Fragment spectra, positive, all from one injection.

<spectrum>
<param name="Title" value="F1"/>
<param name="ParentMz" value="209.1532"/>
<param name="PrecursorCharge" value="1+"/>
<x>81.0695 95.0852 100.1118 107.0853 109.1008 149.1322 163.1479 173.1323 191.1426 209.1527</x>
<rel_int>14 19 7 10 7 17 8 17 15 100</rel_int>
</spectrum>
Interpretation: Likely formula C13H20O2 ([M+H]+, ion C13H21O2+). (p = 0.72). It comes off at 643 s.
Peaks: m/z 81.0695 C6H9+ | m/z 95.0852 C7H11+ | m/z 107.0853 C8H11+ | m/z 109.1008 C8H13+ | m/z 149.1322 C11H17+ (loss of C2H4O2) | m/z 163.1479 C12H19+ (loss of CH2O2) | m/z 173.1323 C13H17+ (loss of 2 H2O) | m/z 191.1426 C13H19O+ (loss of H2O) | m/z 209.1527 precursor

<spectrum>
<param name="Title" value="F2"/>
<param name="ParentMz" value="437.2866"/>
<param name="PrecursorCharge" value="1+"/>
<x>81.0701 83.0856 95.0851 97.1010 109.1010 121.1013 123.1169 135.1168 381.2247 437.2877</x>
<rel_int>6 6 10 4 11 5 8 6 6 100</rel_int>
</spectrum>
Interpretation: Mass differences fit C4H8 to 381.2247. By mass alone: 135.1168 C10H15+, 123.1169 C9H15+, 121.1013 C9H13+, 109.1010 C8H13+, 97.1010 C7H13+, 95.0851 C7H11+, 83.0856 C6H11+, 81.0701 C6H9+. Tentative formulas, best first: C23H42NaO6+ (84% of fragment height); C29H41OS+ (84% of fragment height). It comes off at 645 s.

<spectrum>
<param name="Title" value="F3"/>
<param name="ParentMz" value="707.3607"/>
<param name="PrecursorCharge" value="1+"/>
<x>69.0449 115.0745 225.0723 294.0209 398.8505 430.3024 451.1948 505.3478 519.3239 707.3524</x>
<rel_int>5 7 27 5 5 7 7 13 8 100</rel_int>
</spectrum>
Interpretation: By mass alone: 69.0449 C3H5N2+. It comes off at 645 s.

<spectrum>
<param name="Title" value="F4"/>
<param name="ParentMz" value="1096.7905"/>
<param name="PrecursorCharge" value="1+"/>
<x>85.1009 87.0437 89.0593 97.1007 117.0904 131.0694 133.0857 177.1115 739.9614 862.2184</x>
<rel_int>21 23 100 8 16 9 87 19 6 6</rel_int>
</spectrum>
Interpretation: Tentatively CCCCCCCCCCCCCCCCOCCOCCOCCOCCOCCOCCOCCOCCOCCOCCOCCOCCOCCOCCOCCOCCOCCOCCOCCO or a related isomer (C54H110O20, [M+NH4]+). (p = 0.51). It comes off at 657 s.
Ranked candidates for C54H110O20 [M+NH4]+: CCCCCCCCCCCCCCCCOCCOCCOCCOCCOCCOCCOCCOCCOCCOCCOCCOCCOCCOCCOCCOCCOCCOCCOCCO 0.36 | something else 0.64
Peaks: m/z 85.1009 C6H13+ | m/z 87.0437 C4H7O2+ | m/z 89.0593 C4H9O2+ | m/z 97.1007 C7H13+ | m/z 117.0904 C6H13O2+ | m/z 131.0694 C6H11O3+ | m/z 133.0857 C6H13O3+ | m/z 177.1115 C8H17O4+

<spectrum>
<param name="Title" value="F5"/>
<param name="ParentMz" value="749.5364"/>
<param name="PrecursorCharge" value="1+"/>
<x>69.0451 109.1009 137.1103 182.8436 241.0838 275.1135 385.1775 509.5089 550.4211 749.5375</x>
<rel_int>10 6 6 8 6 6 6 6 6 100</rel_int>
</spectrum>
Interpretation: Ion formula C38H78NaO12+; adduct and structure open. Another ion of the same compound would help confirm this. It comes off at 664 s.

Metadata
Source given for the study: environmental samples
Acquired on: LTQ Orbitrap Elite
Preparation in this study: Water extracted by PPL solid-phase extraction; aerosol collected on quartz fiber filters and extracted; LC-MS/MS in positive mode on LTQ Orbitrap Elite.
Setting: coastal air
Method: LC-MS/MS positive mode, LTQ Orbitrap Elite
Latitude and longitude as deposited: 32.87 N, 117.25 W
Material: aerosol
Study: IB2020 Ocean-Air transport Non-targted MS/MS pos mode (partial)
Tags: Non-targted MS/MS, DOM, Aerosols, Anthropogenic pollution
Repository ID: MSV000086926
